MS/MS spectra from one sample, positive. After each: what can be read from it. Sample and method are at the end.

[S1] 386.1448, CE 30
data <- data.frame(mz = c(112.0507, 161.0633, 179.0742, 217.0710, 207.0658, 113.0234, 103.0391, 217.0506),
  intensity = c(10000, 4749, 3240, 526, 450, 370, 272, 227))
Tentative composition C17H24NO9+. A better scan would help confirm this. RT = 5.6 min

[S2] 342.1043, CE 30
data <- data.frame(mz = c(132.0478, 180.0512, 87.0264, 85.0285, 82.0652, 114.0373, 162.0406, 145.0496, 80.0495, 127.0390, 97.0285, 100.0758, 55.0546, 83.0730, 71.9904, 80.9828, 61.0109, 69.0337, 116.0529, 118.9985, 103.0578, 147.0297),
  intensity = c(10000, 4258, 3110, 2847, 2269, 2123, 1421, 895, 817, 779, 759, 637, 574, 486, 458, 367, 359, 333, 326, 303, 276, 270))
Tentatively 4-(methylthio)butyldesulfoglucosinolate, CSCCCCC(=NO)SC1OC(CO)C(O)C(O)C1O (C12H23NO6S2, [M+H]+). Class: Organooxygen compounds. (p = 0.67). RT = 5.7 min.
Structure candidates for C12H23NO6S2 [M+H]+, most likely first: 4-(methylthio)butyldesulfoglucosinolate, CSCCCCC(=NO)SC1OC(CO)C(O)C(O)C1O, p=0.67 | not listed, p=0.33
Assigned peaks: 180.0512 = C6H14NOS2+ (loss of C6H10O5) | 162.0406 = C6H12NS2+ (loss of C6H12O6) | 145.0496 = C6H9O4+ (loss of C6H15NO2S2) | 132.0478 = C5H10NOS+ | 127.0390 = C6H7O3+ | 114.0373 = C5H8NS+ | 100.0758 = C5H10NO+ | 97.0285 = C5H5O2+ | 87.0264 = C4H7S+ | 85.0285 = C4H5O2+ | 82.0652 = C5H8N+ | 80.0495 = C5H6N+ | 71.9904 = C2H2NS+ | 55.0546 = C4H7+

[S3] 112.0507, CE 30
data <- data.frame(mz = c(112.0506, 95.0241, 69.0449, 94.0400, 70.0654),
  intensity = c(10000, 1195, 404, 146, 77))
[M+H]+ of C4H5N3O, probably Cytosine, N=c1ccnc(O)[nH]1. Class: Diazines. (p = 0.89). RT = 5.8 min.
Structure candidates for C4H5N3O [M+H]+, most likely first: Cytosine, N=c1ccnc(O)[nH]1, p=0.89 | not listed, p=0.11
Assigned peaks: 112.0506 = C4H6N3O+ (precursor) | 95.0241 = C4H3N2O+ (loss of NH3) | 94.0400 = C4H4N3+ (loss of H2O) | 69.0449 = C3H5N2+ (loss of HNCO)

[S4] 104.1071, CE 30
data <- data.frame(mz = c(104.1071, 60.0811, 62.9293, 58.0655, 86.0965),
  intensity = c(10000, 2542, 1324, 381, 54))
Likely Choline, C[N+](C)(C)CCO or a close isomer (C5H14NO, [M]+). Class: Organonitrogen compounds. (p = 0.83). RT = 5.8 min.
Structure candidates for C5H14NO [M]+, most likely first: Choline, C[N+](C)(C)CCO, p=0.46 | not listed, p=0.54
Assigned peaks: 104.1071 = C5H14NO+ (precursor) | 60.0811 = C3H10N+ (loss of C2H4O) | 58.0655 = C3H8N+ (loss of C2H6O)

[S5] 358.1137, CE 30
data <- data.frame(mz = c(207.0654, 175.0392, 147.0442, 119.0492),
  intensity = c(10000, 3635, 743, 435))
Tentatively Sinapoyl malate, COc1cc(C=CC(=O)OC(CC(=O)O)C(=O)O)cc(OC)c1O (C15H16O9, [M+NH4]+). Class: Cinnamic acids and derivatives. (p = 0.55). RT = 5.7 min.
Structure candidates for C15H16O9 [M+NH4]+, most likely first: Sinapoyl malate, COc1cc(C=CC(=O)OC(CC(=O)O)C(=O)O)cc(OC)c1O, p=0.55 | not listed, p=0.45
Assigned peaks: 207.0654 = C11H11O4+ (loss of C4H9NO5) | 175.0392 = C10H7O3+ (loss of C5H13NO6) | 147.0442 = C9H7O2+ | 119.0492 = C8H7O+

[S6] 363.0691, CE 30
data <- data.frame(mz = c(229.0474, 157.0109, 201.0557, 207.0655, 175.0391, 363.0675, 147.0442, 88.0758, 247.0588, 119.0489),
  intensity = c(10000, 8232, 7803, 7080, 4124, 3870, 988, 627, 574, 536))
[M+Na]+ of C15H16O9, probably Sinapoyl malate, COc1cc(C=CC(=O)OC(CC(=O)O)C(=O)O)cc(OC)c1O. Class: Cinnamic acids and derivatives. (p = 0.81). RT = 5.6 min.
Structure candidates for C15H16O9 [M+Na]+, most likely first: Sinapoyl malate, COc1cc(C=CC(=O)OC(CC(=O)O)C(=O)O)cc(OC)c1O, p=0.81 | not listed, p=0.19
Assigned peaks: 363.0675 = C15H16NaO9+ (precursor) | 247.0588 = C11H12NaO5+ (loss of C4H4O4) | 229.0474 = C11H10NaO4+ (loss of C4H6O5) | 207.0655 = C11H11O4+ from *C(=O)C=Cc1cc(OC)c(O)c(OC)c1 | 201.0557 = C12H9O3+ (loss of C3H7NaO6) | 175.0391 = C10H7O3+ (loss of C5H9NaO6) | 157.0109 = C4H6NaO5+ | 147.0442 = C9H7O2+ coumaroyl acylium | 119.0489 = C8H7O+

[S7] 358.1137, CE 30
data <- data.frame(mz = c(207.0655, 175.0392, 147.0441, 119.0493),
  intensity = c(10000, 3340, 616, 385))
Tentatively Sinapoyl malate, COc1cc(C=CC(=O)OC(CC(=O)O)C(=O)O)cc(OC)c1O (C15H16O9, [M+NH4]+). Class: Cinnamic acids and derivatives. (p = 0.55). RT = 5.6 min.
Structure candidates for C15H16O9 [M+NH4]+, most likely first: Sinapoyl malate, COc1cc(C=CC(=O)OC(CC(=O)O)C(=O)O)cc(OC)c1O, p=0.55 | not listed, p=0.45
Assigned peaks: 207.0655 = C11H11O4+ (loss of C4H9NO5) | 175.0392 = C10H7O3+ (loss of C5H13NO6) | 147.0441 = C9H7O2+

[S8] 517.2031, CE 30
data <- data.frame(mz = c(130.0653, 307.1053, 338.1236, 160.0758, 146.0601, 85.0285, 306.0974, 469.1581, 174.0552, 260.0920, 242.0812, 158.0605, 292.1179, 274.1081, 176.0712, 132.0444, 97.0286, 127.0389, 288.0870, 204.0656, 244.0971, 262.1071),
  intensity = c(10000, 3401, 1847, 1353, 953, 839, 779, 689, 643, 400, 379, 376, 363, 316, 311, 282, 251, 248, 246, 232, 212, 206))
[M+NH4]+ of C22H29NO12; a weak lead is O=C(O)Cc1cn(C2OC(CO)C(O)C(O)C2OC2OC(CO)C(O)C(O)C2O)c2ccccc12 or something close to it. (p = 0.68). RT = 5.6 min.
Assigned peaks: 338.1236 = C16H20NO7+ (loss of C6H13NO5) | 307.1053 = C15H17NO6+• | 306.0974 = C15H16NO6+ | 260.0920 = C14H14NO4+ | 174.0552 = C10H8NO2+ | 160.0758 = C10H10NO+ | 146.0601 = C9H8NO+ | 130.0653 = C9H8N+ | 85.0285 = C4H5O2+

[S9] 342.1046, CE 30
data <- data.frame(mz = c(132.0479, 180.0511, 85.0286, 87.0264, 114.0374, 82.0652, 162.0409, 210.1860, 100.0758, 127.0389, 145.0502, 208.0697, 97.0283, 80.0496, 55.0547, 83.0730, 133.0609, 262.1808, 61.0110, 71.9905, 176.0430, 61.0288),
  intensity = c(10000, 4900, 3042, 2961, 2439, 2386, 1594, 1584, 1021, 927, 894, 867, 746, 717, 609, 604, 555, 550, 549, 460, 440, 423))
Tentatively 4-(methylthio)butyldesulfoglucosinolate, CSCCCCC(=NO)SC1OC(CO)C(O)C(O)C1O (C12H23NO6S2, [M+H]+). Class: Organooxygen compounds. (p = 0.66). RT = 5.8 min.
Structure candidates for C12H23NO6S2 [M+H]+, most likely first: 4-(methylthio)butyldesulfoglucosinolate, CSCCCCC(=NO)SC1OC(CO)C(O)C(O)C1O, p=0.66 | not listed, p=0.34
Assigned peaks: 180.0511 = C6H14NOS2+ (loss of C6H10O5) | 162.0409 = C6H12NS2+ (loss of C6H12O6) | 145.0502 = C6H9O4+ (loss of C6H15NO2S2) | 132.0479 = C5H10NOS+ | 127.0389 = C6H7O3+ | 114.0374 = C5H8NS+ | 100.0758 = C5H10NO+ | 97.0283 = C5H5O2+ | 87.0264 = C4H7S+ | 85.0286 = C4H5O2+ | 82.0652 = C5H8N+ | 80.0496 = C5H6N+ | 71.9905 = C2H2NS+ | 61.0288 = C2H5O2+ | 61.0110 = C2H5S+ | 55.0547 = C4H7+

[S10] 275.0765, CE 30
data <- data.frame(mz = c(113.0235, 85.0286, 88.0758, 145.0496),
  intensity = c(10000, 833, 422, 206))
[M+H]+ of C11H14O8; a weak lead is Erigeroside, O=c1ccocc1OC1OC(CO)C(O)C(O)C1O or something close to it. Class: Organooxygen compounds. (p = 0.54). RT = 5.6 min.
Structure candidates for C11H14O8 [M+H]+, most likely first: Erigeroside, O=c1ccocc1OC1OC(CO)C(O)C(O)C1O, p=0.54 | not listed, p=0.46
Assigned peaks: 113.0235 = C5H5O3+ (loss of C6H10O5) | 85.0286 = C4H5O2+ (loss of C7H10O6)

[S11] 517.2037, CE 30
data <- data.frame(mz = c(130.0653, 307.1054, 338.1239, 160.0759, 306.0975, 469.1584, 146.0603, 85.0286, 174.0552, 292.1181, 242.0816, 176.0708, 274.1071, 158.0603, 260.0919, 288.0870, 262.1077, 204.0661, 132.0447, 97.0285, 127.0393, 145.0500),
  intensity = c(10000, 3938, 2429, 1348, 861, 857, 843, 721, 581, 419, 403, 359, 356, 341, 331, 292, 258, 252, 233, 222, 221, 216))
[M+NH4]+ of C22H29NO12; a weak lead is O=C(O)Cc1cn(C2OC(CO)C(O)C(O)C2OC2OC(CO)C(O)C(O)C2O)c2ccccc12 or something close to it. (p = 0.68). RT = 5.8 min.
Assigned peaks: 338.1239 = C16H20NO7+ (loss of C6H13NO5) | 307.1054 = C15H17NO6+• | 306.0975 = C15H16NO6+ | 292.1181 = C15H18NO5+ | 242.0816 = C14H12NO3+ | 174.0552 = C10H8NO2+ | 160.0759 = C10H10NO+ | 146.0603 = C9H8NO+ | 130.0653 = C9H8N+ | 85.0286 = C4H5O2+

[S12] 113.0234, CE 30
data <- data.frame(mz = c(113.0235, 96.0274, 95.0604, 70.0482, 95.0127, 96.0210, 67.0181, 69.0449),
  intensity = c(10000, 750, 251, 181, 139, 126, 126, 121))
Composition C5H5O3+; not identified further. A better scan would help confirm this. RT = 5.7 min

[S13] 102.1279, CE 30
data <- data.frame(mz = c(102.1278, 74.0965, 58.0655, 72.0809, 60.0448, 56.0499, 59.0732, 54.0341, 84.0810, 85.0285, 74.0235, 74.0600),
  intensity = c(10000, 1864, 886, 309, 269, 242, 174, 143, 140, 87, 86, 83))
Tentatively Triethylamine, CCN(CC)CC (C6H15N, [M+H]+). Class: Organonitrogen compounds. (p = 0.52). RT = 5.7 min.
Structure candidates for C6H15N [M+H]+, most likely first: Triethylamine, CCN(CC)CC, p=0.52 | not listed, p=0.48
Assigned peaks: 102.1278 = C6H16N+ (precursor) | 74.0965 = C4H12N+ (loss of C2H4) | 72.0809 = C4H10N+ (loss of C2H6) | 58.0655 = C3H8N+ (loss of C3H8)

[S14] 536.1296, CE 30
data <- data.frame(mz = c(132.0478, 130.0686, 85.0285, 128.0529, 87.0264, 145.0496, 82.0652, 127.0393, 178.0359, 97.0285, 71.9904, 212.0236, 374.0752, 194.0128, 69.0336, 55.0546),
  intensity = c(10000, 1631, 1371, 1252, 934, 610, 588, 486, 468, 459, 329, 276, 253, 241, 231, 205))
Tentative composition C18H34NO11S3+. Class: Organooxygen compounds. (p = 0.73). RT = 5.8 min.
Assigned peaks: 178.0359 = C6H12NOS2+ | 145.0496 = C6H9O4+ | 132.0478 = C5H10NOS+ | 130.0686 = C6H12NS+ | 128.0529 = C6H10NS+ | 127.0393 = C6H7O3+ | 97.0285 = C5H5O2+ | 87.0264 = C4H7S+ | 85.0285 = C4H5O2+ | 82.0652 = C5H8N+

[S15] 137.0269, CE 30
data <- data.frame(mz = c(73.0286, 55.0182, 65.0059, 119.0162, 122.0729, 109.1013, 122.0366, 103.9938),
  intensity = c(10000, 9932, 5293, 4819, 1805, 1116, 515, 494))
[M+H]+ of C4H8O3S, probably 3-methylsulfinylpropanoic acid, C[S+]([O-])CCC(=O)O. Class: Sulfoxides. (p = 0.71). RT = 5.7 min.
Structure candidates for C4H8O3S [M+H]+, most likely first: 3-methylsulfinylpropanoic acid, C[S+]([O-])CCC(=O)O, p=0.71 | not listed, p=0.29
Assigned peaks: 119.0162 = C4H7O2S+ (loss of H2O) | 73.0286 = C3H5O2+ (loss of CH4OS) | 65.0059 = CH5OS+ (loss of C3H4O2) | 55.0182 = C3H3O+ (loss of CH6O2S)

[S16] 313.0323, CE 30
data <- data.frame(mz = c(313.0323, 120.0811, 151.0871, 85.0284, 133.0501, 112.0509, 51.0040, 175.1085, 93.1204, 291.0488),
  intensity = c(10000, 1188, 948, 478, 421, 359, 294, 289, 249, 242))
Small ions: 133.0501 C5H9O4+, 112.0509 C4H6N3O+, 85.0284 C4H5O2+. RT = 5.7 min

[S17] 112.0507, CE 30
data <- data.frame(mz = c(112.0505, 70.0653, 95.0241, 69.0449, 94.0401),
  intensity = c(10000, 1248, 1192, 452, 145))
[M+H]+ of C4H5N3O, probably Cytosine, N=c1ccnc(O)[nH]1. Class: Diazines. (p = 0.82) The spectrum may be mixed. RT = 5.6 min.
Structure candidates for C4H5N3O [M+H]+, most likely first: Cytosine, N=c1ccnc(O)[nH]1, p=0.82 | not listed, p=0.18
Assigned peaks: 112.0505 = C4H6N3O+ (precursor) | 95.0241 = C4H3N2O+ (loss of NH3) | 94.0401 = C4H4N3+ (loss of H2O) | 69.0449 = C3H5N2+ (loss of HNCO)

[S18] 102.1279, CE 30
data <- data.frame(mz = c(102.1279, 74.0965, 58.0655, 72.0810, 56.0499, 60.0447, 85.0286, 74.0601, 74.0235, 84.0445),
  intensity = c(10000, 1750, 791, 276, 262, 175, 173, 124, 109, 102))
Likely formula C6H15N ([M+H]+, ion C6H16N+). Class: Organonitrogen compounds. (p = 0.89). RT = 5.6 min.
Structure candidates for C6H15N [M+H]+, most likely first: Triethylamine, CCN(CC)CC, p=0.42 | not listed, p=0.58
Assigned peaks: 102.1279 = C6H16N+ (precursor) | 74.0965 = C4H12N+ (loss of C2H4) | 72.0810 = C4H10N+ (loss of C2H6) | 58.0655 = C3H8N+ (loss of C3H8)

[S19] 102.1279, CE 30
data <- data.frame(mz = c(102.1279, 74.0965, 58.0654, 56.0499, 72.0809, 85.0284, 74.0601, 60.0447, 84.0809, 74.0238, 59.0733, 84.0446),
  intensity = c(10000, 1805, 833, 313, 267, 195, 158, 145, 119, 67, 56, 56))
Tentatively Triethylamine, CCN(CC)CC (C6H15N, [M+H]+). Class: Organonitrogen compounds. (p = 0.52). RT = 5.8 min.
Structure candidates for C6H15N [M+H]+, most likely first: Triethylamine, CCN(CC)CC, p=0.52 | not listed, p=0.48
Assigned peaks: 102.1279 = C6H16N+ (precursor) | 74.0965 = C4H12N+ (loss of C2H4) | 72.0809 = C4H10N+ (loss of C2H6) | 58.0654 = C3H8N+ (loss of C3H8)

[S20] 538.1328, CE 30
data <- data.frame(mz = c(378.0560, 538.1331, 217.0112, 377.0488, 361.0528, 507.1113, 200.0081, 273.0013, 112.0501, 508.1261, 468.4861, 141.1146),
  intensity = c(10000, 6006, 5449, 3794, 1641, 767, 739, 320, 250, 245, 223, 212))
[M+K]+ of C22H29NO12; a weak lead is O=C(O)Cc1cn(C2OC(CO)C(O)C(O)C2OC2OC(CO)C(O)C(O)C2O)c2ccccc12 or something close to it. This ion alone may not settle the call. (p = 0.64). RT = 5.7 min.
Assigned peaks: 538.1331 = C22H29KNO12+ (precursor) | 377.0488 = C12H18KO11+ (loss of C10H11NO) | 361.0528 = C12H18KO10+ (loss of C10H11NO2) | 217.0112 = C6H10KO6+

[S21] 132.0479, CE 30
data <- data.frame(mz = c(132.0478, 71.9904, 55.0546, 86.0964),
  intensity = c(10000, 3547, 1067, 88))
Likely formula C5H9NOS ([M+H]+, ion C5H10NOS+). Class: Isothiocyanates. (p = 0.85). RT = 5.8 min.
Structure candidates for C5H9NOS [M+H]+, most likely first: 4-isothiocyanatobutan-1-ol, OCCCCN=C=S, p=0.15 | 4-isothiocyanatobutan-2-ol, CC(O)CCN=C=S (in silico), p=0.04 | not listed, p=0.81
Assigned peaks: 132.0478 = C5H10NOS+ (precursor) | 71.9904 = C2H2NS+ (loss of C3H8O) | 55.0546 = C4H7+ (loss of CH3NOS)

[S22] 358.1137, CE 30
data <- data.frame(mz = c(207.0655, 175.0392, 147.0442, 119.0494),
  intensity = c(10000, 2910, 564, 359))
Tentatively Sinapoyl malate, COc1cc(C=CC(=O)OC(CC(=O)O)C(=O)O)cc(OC)c1O (C15H16O9, [M+NH4]+). Class: Cinnamic acids and derivatives. (p = 0.55). RT = 5.8 min.
Structure candidates for C15H16O9 [M+NH4]+, most likely first: Sinapoyl malate, COc1cc(C=CC(=O)OC(CC(=O)O)C(=O)O)cc(OC)c1O, p=0.55 | not listed, p=0.45
Assigned peaks: 207.0655 = C11H11O4+ (loss of C4H9NO5) | 175.0392 = C10H7O3+ (loss of C5H13NO6) | 147.0442 = C9H7O2+

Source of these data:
Source: Arabidopsis thaliana
Instrument: Thermo Q Exactive HF hybrid Orbitrap
Sample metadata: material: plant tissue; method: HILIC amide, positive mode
Project: Arabidopsis Nit1 knockout metabolomics
Accession: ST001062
